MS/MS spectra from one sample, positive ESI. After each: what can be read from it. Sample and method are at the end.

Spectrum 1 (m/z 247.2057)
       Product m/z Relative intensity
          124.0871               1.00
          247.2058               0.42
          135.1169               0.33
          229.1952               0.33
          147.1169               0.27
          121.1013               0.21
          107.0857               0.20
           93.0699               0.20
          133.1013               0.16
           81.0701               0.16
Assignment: Ion formula C17H27O+; adduct and structure open. Estimated probability 1.00. Observed at 4.3 min.
Peak assignments: m/z 247.2058 precursor | m/z 229.1952 C17H25+ loss of H2O | m/z 147.1169 C11H15+ loss of C6H12O | m/z 135.1169 C10H15+ loss of C7H12O | m/z 133.1013 C10H13+ loss of C7H14O | m/z 121.1013 C9H13+ loss of C8H14O | m/z 107.0857 C8H11+ loss of C9H16O | m/z 93.0699 C7H9+ loss of C10H18O | m/z 81.0701 C6H9+ loss of C11H18O

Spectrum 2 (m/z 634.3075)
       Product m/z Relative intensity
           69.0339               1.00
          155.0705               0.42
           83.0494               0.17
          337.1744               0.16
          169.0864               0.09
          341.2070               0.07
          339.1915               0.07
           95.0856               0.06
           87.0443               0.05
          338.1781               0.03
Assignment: Best ion formula, uncertain: C29H48NO14+. Estimated probability 0.79. Observed at 4.4 min.
Peak assignments: m/z 169.0864 C9H13O3+ | m/z 155.0705 C8H11O3+ | m/z 95.0856 C7H11+ | m/z 87.0443 C4H7O2+ | m/z 83.0494 C5H7O+ | m/z 69.0339 C4H5O+

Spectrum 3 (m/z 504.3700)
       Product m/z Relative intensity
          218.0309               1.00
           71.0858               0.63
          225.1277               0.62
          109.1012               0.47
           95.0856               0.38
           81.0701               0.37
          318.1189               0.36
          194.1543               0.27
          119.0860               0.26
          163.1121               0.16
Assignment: Fragments with one fitting formula: 163.1121 C11H15O+, 119.0860 C9H11+, 109.1012 C8H13+, 95.0856 C7H11+, 81.0701 C6H9+, 71.0858 C5H11+. Observed at 4.4 min.

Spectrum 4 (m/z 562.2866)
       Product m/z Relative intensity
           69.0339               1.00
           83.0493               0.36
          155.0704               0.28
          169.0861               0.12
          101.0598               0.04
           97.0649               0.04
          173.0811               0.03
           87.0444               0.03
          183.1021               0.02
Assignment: Ranked ion formulas (unconfirmed): C26H44NO12+ (95% of fragment height). The first would be C26H40O12 as [M+NH4]+. Under C26H44NO12+: peaks explained: 169.0861 C9H13O3+, 155.0704 C8H11O3+, 101.0598 C5H9O2+, 83.0493 C5H7O+, 69.0339 C4H5O+. Observed at 4.4 min.

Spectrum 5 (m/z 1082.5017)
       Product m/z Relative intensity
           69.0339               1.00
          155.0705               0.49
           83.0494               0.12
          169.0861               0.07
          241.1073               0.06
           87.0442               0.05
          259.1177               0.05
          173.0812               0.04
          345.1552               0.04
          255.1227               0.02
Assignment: Fragments with one fitting formula: 155.0705 C8H11O3+, 87.0442 C4H7O2+, 83.0494 C5H7O+, 69.0339 C4H5O+. Observed at 4.4 min.

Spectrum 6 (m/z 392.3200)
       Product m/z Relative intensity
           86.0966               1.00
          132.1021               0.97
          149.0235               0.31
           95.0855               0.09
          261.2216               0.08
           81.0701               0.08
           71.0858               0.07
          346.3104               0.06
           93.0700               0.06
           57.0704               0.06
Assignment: Fragments with one fitting formula: 132.1021 C6H14NO2+, 95.0855 C7H11+, 93.0700 C7H9+, 86.0966 C5H12N+, 81.0701 C6H9+, 71.0858 C5H11+, 57.0704 C4H9+. Possible markers: 86.0966 (leucine or isoleucine immonium). Observed at 4.5 min.

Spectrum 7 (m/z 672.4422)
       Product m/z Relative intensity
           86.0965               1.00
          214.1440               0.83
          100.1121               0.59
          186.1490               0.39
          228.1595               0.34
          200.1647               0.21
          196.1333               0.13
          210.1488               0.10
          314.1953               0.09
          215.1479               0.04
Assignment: C34H62N3O10+; most likely C34H61N3O10 as [M+H]+. No structure assigned. Class: Peptidomimetics. Estimated probability 0.78. Observed at 4.6 min.
Possible structures for C34H61N3O10 [M+H]+ (probability): CCC(C)C(C(=O)OC(C(=O)N(C)C(C(=O)OC(C(=O)N(C)C(C(=O)O)C(C)C)C(C)C)C(C)C)C(C)C)N(C)C(=O)C(O)C(C)C (in silico) (0.09) | CC(C)CC(C(=O)OC(C(=O)N(C)C(C(=O)O)C(C)C)C(C)C)N(C)C(=O)C(OC(=O)C(C(C)C)N(C)C(=O)C(O)C(C)C)C(C)C (in silico) (0.06) | not listed (0.85)
Peak assignments: m/z 314.1953 C16H28NO5+ | m/z 228.1595 C12H22NO3+ | m/z 214.1440 C11H20NO3+ | m/z 210.1488 C12H20NO2+ | m/z 200.1647 C11H22NO2+ | m/z 196.1333 C11H18NO2+ | m/z 186.1490 C10H20NO2+ | m/z 100.1121 C6H14N+ | m/z 86.0965 C5H12N+

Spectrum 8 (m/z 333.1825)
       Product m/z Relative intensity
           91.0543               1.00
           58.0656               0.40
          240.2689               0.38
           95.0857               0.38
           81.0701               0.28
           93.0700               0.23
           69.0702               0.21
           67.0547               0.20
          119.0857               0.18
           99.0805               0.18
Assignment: Best ion formula, uncertain: C18H30KO3+. Another ion of the same compound would help confirm this. Estimated probability 0.71. Observed at 4.6 min.
Peak assignments: m/z 119.0857 C9H11+ | m/z 99.0805 C6H11O+ | m/z 95.0857 C7H11+ | m/z 93.0700 C7H9+ | m/z 91.0543 C7H7+ | m/z 81.0701 C6H9+ | m/z 69.0702 C5H9+ | m/z 67.0547 C5H7+

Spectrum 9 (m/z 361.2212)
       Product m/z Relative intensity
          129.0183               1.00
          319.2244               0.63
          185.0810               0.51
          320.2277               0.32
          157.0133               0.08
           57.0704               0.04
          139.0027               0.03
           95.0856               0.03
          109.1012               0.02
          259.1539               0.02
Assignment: [M+H]+ of C18H32O7, probably Tributyl citrate, CCCCOC(=O)CC(O)(CC(=O)OCCCC)C(=O)OCCCC. Class: Carboxylic acids and derivatives. Estimated probability 0.77. Observed at 4.7 min.
Possible structures for C18H32O7 [M+H]+ (probability): Tributyl citrate, CCCCOC(=O)CC(O)(CC(=O)OCCCC)C(=O)OCCCC (0.77) | tris(2-methylpropyl) 2-hydroxypropane-1,2,3-tricarboxylate, CC(C)COC(=O)CC(O)(CC(=O)OCC(C)C)C(=O)OCC(C)C (0.05) | not listed (0.18)
Peak assignments: m/z 185.0810 C9H13O4+ loss of C9H20O3 | m/z 157.0133 C6H5O5+ | m/z 129.0183 C5H5O4+

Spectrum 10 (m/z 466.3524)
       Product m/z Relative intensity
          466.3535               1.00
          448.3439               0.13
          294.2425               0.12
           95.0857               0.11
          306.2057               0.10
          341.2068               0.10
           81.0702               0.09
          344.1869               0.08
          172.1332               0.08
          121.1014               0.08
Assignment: Best ion formula, uncertain: C27H48NO5+. This scan alone may not settle the call. Estimated probability 0.75. Observed at 4.7 min.
Peak assignments: m/z 466.3535 precursor | m/z 448.3439 C27H46NO4+ loss of H2O | m/z 306.2057 C18H28NO3+ loss of C9H20O2 | m/z 294.2425 C18H32NO2+ loss of C9H16O3 | m/z 172.1332 C9H18NO2+ | m/z 121.1014 C9H13+ | m/z 95.0857 C7H11+ | m/z 81.0702 C6H9+

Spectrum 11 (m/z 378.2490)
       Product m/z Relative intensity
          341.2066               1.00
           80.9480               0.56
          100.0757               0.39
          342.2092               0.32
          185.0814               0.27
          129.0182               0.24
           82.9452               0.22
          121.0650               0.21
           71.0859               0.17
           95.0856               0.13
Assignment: Best ion formula, uncertain: C18H36NO7+. Another ion of the same compound would help confirm this. Observed at 4.7 min.

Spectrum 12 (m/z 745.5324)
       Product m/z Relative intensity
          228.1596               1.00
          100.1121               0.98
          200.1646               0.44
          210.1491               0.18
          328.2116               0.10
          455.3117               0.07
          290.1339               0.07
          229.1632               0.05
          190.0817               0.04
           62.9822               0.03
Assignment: C38H73N4O10+; most likely C38H69N3O10 as [M+NH4]+. No structure assigned. Estimated probability 0.71. Observed at 4.9 min.
Peak assignments: m/z 455.3117 C24H43N2O6+ | m/z 328.2116 C17H30NO5+ | m/z 290.1339 C11H20N3O6+ | m/z 228.1596 C12H22NO3+ | m/z 210.1491 C12H20NO2+ | m/z 200.1646 C11H22NO2+ | m/z 100.1121 C6H14N+

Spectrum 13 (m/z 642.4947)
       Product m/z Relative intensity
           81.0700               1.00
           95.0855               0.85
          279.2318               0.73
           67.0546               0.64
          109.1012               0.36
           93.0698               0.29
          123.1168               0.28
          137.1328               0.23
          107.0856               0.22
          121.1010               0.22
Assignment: Best ion formula, uncertain: C36H68NO8+. Another ion of the same compound would help confirm this. Estimated probability 0.56. Observed at 5.1 min.
Peak assignments: m/z 279.2318 C18H31O2+ | m/z 137.1328 C10H17+ | m/z 123.1168 C9H15+ | m/z 121.1010 C9H13+ | m/z 109.1012 C8H13+ | m/z 107.0856 C8H11+ | m/z 95.0855 C7H11+ | m/z 93.0698 C7H9+ | m/z 81.0700 C6H9+ | m/z 67.0546 C5H7+

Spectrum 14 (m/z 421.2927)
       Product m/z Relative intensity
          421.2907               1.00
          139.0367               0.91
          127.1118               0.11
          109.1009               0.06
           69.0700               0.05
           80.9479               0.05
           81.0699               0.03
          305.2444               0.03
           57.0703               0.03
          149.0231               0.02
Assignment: Best ion formula, uncertain: C23H42NaO5+. Another ion of the same compound would help confirm this. Estimated probability 0.88. Observed at 5.3 min.
Peak assignments: m/z 421.2907 precursor | m/z 139.0367 C5H8NaO3+ | m/z 127.1118 C8H15O+ | m/z 109.1009 C8H13+ | m/z 69.0700 C5H9+

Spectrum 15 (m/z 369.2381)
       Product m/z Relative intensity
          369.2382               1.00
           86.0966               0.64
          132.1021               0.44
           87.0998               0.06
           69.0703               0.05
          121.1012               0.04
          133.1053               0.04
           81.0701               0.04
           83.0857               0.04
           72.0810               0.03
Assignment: Fragments with one fitting formula: 132.1021 C6H14NO2+, 121.1012 C9H13+, 86.0966 C5H12N+, 83.0857 C6H11+, 81.0701 C6H9+, 69.0703 C5H9+. Possible markers: 86.0966 (leucine or isoleucine immonium). Ranked ion formulas (unconfirmed): C19H33N2O5+ (87% of fragment height). Observed at 5.3 min.

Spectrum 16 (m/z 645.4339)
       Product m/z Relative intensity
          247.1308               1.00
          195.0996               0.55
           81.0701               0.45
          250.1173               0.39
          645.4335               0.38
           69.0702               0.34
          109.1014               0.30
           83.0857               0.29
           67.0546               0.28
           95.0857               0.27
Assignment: C36H62NaO8+; most likely C36H62O8 as [M+Na]+. No structure assigned. This scan alone may not settle the call. Estimated probability 0.74. Observed at 5.3 min.
Peak assignments: m/z 645.4335 precursor | m/z 247.1308 C13H20NaO3+ | m/z 195.0996 C9H16NaO3+ | m/z 109.1014 C8H13+ | m/z 95.0857 C7H11+ | m/z 83.0857 C6H11+ | m/z 81.0701 C6H9+ | m/z 69.0702 C5H9+ | m/z 67.0546 C5H7+

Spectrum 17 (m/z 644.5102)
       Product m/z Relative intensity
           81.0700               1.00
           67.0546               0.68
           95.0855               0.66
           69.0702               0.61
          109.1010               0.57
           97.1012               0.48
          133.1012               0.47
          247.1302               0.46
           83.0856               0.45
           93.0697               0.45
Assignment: Best ion formula, uncertain: C36H70NO8+. Observed at 5.3 min.
Peak assignments: m/z 133.1012 C10H13+ | m/z 109.1010 C8H13+ | m/z 97.1012 C7H13+ | m/z 95.0855 C7H11+ | m/z 93.0697 C7H9+ | m/z 83.0856 C6H11+ | m/z 81.0700 C6H9+ | m/z 69.0702 C5H9+ | m/z 67.0546 C5H7+

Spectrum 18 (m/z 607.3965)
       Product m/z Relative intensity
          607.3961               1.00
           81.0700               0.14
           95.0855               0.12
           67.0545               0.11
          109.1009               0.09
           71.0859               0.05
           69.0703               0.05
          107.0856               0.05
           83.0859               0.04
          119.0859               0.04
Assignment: Best ion formula, uncertain: C36H56NaO6+. Another ion of the same compound would help confirm this. Estimated probability 0.72. Observed at 5.3 min.
Peak assignments: m/z 607.3961 precursor | m/z 119.0859 C9H11+ | m/z 109.1009 C8H13+ | m/z 107.0856 C8H11+ | m/z 95.0855 C7H11+ | m/z 83.0859 C6H11+ | m/z 81.0700 C6H9+ | m/z 71.0859 C5H11+ | m/z 69.0703 C5H9+ | m/z 67.0545 C5H7+

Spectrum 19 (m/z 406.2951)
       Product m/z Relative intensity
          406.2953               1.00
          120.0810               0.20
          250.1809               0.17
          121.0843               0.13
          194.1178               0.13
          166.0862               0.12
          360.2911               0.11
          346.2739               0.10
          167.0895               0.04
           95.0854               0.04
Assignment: C24H40NO4+; most likely C24H39NO4 as [M+H]+. No structure assigned. Class: Carboxylic acids and derivatives. Estimated probability 0.80. Observed at 5.5 min.
Possible structures for C24H39NO4 [M+H]+ (probability): CCCCCCCCCCCCC(O)CC(=O)NC(Cc1ccccc1)C(=O)O (in silico) (0.11) | not listed (0.89)
Peak assignments: m/z 406.2953 precursor | m/z 360.2911 C23H38NO2+ loss of CH2O2 | m/z 346.2739 C22H36NO2+ loss of C2H4O2 | m/z 250.1809 C15H24NO2+ loss of C9H16O2 | m/z 194.1178 C11H16NO2+ | m/z 166.0862 C9H12NO2+ | m/z 120.0810 C8H10N+ | m/z 95.0854 C7H11+

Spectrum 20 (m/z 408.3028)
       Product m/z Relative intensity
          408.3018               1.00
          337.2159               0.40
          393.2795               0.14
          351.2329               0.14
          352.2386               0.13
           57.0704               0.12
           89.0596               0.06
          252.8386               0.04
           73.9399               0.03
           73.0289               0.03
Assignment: Fragments with one fitting formula: 89.0596 C4H9O2+, 73.0289 C3H5O2+, 57.0704 C4H9+. Observed at 6.6 min.

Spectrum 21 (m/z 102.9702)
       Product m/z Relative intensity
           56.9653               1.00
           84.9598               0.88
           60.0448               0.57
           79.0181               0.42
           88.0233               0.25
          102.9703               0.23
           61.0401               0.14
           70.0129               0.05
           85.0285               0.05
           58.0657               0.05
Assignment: Precursor loses H2O to 84.9598, CH2O2 to 56.9653. Observed at 8.9 min.

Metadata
Source given for the study: environmental samples
Instrument: Q Exactive
Preparation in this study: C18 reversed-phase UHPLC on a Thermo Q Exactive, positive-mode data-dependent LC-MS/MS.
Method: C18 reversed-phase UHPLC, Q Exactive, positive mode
Dataset: EMP 500 Metabolomics
